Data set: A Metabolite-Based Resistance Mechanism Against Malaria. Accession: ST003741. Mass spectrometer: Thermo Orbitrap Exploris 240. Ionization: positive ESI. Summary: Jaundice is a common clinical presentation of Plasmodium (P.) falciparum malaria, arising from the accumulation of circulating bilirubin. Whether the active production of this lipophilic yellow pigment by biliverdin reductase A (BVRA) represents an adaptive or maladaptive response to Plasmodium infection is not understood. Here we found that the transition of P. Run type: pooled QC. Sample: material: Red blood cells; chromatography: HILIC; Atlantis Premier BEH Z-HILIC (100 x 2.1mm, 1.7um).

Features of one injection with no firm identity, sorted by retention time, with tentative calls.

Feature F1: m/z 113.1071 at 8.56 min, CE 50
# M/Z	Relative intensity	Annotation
40.7670	44
42.7146	41
44.7559	43
70.0651	338	C4H8N+ (loss of C2H5N)
96.0809	240	C6H10N+ (loss of NH3)
113.1073	999	C6H13N2+ precursor
ID: Likely formula C6H12N2 ([M+H]+, ion C6H13N2+). Estimated probability 0.95.

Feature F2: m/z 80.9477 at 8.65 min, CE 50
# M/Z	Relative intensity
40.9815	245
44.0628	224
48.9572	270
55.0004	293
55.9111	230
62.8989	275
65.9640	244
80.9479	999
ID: Likely inorganic or metal-containing ion. Estimated probability 0.65.

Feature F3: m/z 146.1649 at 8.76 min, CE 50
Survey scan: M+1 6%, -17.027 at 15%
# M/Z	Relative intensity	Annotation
49.8470	90
53.3700	72
58.0652	111	C3H8N+ (loss of C4H12N2)
72.0807	999	C4H10N+ (loss of C3H10N2)
112.1124	141
ID: [M+H]+ of C7H19N3; probably spermidine, NCCCCNCCCN or a near isomer. Class: Organonitrogen compounds. Estimated probability 0.84.
Chance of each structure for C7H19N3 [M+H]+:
  spermidine, NCCCCNCCCN (0.49)
  none of these (0.51)

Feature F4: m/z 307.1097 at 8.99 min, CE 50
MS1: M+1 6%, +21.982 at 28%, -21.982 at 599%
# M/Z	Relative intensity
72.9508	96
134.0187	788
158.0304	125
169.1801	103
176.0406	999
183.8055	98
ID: Not annotated.

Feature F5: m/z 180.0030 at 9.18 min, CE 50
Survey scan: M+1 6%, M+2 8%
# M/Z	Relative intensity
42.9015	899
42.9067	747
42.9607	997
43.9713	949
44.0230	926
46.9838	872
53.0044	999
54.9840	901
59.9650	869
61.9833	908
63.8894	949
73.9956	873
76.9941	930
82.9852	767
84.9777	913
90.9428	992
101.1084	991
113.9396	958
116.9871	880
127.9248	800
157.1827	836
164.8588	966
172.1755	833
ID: Likely inorganic or metal-containing ion. Estimated probability 0.65.

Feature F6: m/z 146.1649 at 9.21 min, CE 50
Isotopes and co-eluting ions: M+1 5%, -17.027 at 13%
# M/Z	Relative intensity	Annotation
58.0651	194	C3H8N+ (loss of C4H12N2)
72.0806	999	C4H10N+ (loss of C3H10N2)
112.1114	193
146.1657	111	C7H20N3+ precursor
ID: [M+H]+ of C7H19N3; probably spermidine, NCCCCNCCCN or a near isomer. Class: Organonitrogen compounds. Estimated probability 0.84.
Chance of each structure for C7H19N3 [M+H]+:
  spermidine, NCCCCNCCCN (0.49)
  none of these (0.51)

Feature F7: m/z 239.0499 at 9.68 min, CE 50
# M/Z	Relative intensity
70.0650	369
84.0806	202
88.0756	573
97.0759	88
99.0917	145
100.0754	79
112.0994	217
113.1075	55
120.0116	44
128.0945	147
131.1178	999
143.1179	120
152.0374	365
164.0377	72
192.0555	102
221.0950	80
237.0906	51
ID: Not annotated.

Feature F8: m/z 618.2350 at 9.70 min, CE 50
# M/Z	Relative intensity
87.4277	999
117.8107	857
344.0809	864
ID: Likely multiply charged ion. This ion alone may not settle the call. Estimated probability 0.90.
